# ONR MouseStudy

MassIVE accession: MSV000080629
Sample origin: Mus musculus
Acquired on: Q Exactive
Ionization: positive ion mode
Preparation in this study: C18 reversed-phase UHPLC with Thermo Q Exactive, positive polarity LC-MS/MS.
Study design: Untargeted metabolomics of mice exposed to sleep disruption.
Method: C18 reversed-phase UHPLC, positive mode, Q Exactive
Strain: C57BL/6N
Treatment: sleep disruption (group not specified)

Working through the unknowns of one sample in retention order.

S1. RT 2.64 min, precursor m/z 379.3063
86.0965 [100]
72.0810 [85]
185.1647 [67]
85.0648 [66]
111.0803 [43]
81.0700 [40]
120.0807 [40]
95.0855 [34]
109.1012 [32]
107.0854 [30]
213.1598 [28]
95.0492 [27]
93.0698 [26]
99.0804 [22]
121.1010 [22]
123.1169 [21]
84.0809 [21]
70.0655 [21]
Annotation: Low-mass fragments fit 123.1169 C9H15+, 120.0807 C8H10N+, 109.1012 C8H13+, 107.0854 C8H11+, 95.0855 C7H11+, 93.0698 C7H9+, 86.0965 C5H12N+, 84.0809 C5H10N+, 81.0700 C6H9+, 72.0810 C4H10N+, 70.0655 C4H8N+. Candidate ion formulas, none certain: C21H39N4O2+ (100% of fragment height). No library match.

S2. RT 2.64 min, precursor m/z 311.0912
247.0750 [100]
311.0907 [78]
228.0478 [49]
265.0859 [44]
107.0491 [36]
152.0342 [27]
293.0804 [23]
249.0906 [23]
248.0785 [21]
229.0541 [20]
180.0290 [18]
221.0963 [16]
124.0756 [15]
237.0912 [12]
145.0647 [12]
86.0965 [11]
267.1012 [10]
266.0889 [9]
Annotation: Losses from the precursor: H2O to 293.0804, CH2O2 to 265.0859, CH2O2 + H2O to 247.0750, C2H2O3 to 237.0912. Low-mass fragments fit 86.0965 C5H12N+. Formula: undetermined. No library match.

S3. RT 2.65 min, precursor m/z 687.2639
343.1653 [100]
86.0966 [29] C5H12N+
589.3022 [26]
464.2173 [25]
70.0653 [24] C4H8N+
344.1686 [18]
72.0811 [15] C4H10N+
465.2225 [12]
466.2325 [12]
180.1020 [10] C10H14NO2+
590.3047 [9]
116.0706 [9] C5H10NO2+
120.0806 [9] C8H10N+
84.0810 [8] C5H10N+
467.2421 [7]
137.0597 [7] C8H9O2+
84.0447 [6] C4H6NO+
136.0750 [4] C8H10NO+
Annotation: Tentative composition C34H40N4NaO10+. Another ion of the same compound would help confirm this.

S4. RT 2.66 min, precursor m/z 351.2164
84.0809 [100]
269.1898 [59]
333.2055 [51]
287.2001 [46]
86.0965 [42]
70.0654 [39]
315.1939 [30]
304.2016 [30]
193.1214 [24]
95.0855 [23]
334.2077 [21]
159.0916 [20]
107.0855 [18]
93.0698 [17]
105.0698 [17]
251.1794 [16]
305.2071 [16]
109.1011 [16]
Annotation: Losses from the precursor: H2O to 333.2055, CH2O2 + H2O to 287.2001. Low-mass fragments fit 159.0916 C10H11N2+, 109.1011 C8H13+, 107.0855 C8H11+, 105.0698 C8H9+, 95.0855 C7H11+, 93.0698 C7H9+, 86.0965 C5H12N+, 84.0809 C5H10N+, 70.0654 C4H8N+. Formula: undetermined. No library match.

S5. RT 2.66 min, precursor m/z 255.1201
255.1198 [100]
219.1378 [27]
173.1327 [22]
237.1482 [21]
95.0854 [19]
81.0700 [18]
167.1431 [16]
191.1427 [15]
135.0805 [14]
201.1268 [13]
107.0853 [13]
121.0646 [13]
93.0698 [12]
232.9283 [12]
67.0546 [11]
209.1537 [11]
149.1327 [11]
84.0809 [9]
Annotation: Low-mass fragments fit 95.0854 C7H11+, 93.0698 C7H9+, 84.0809 C5H10N+, 81.0700 C6H9+, 67.0546 C5H7+. Formula: undetermined. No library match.

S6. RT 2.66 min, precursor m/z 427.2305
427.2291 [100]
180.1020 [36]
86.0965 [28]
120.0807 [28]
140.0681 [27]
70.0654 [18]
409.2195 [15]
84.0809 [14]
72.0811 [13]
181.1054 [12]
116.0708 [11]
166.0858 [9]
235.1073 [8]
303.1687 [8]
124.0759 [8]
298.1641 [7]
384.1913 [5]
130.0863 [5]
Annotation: Losses from the precursor: H2O to 409.2195. Low-mass fragments fit 124.0759 C7H10NO+, 120.0807 C8H10N+, 116.0708 C5H10NO2+, 86.0965 C5H12N+, 84.0809 C5H10N+, 72.0811 C4H10N+, 70.0654 C4H8N+. Candidate ion formulas, none certain: C21H32N4NaO4+ (100% of fragment height). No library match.

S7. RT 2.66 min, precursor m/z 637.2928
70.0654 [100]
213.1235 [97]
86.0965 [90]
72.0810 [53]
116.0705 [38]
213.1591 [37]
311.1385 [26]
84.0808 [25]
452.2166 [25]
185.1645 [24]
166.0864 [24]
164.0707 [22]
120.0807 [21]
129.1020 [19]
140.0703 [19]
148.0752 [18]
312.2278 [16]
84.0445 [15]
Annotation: Low-mass fragments fit 120.0807 C8H10N+, 116.0705 C5H10NO2+, 86.0965 C5H12N+, 84.0808 C5H10N+, 84.0445 C4H6NO+, 72.0810 C4H10N+, 70.0654 C4H8N+. Formula: undetermined. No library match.

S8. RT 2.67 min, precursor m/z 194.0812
150.0914 [100] C9H12NO+ loss of CO2
194.0811 [54] C10H12NO3+ precursor
106.0651 [23] C7H8N+ loss of C3H4O3
135.0439 [18] C8H7O2+ loss of C2H5NO
151.0950 [10]
122.0964 [10] C8H12N+ loss of C2O3
58.0656 [7] C3H8N+
177.0545 [6] C10H9O3+ loss of NH3
124.0391 [5] C6H6NO2+ loss of C4H6O
132.0806 [5] C9H10N+ loss of CH2O3
80.0497 [5] C5H6N+
83.0492 [4] C5H7O+
133.1011 [3]
145.0285 [3]
147.1167 [3]
105.0698 [2]
175.1117 [2]
55.0546 [2]
Annotation: Tentative composition C10H12NO3+.
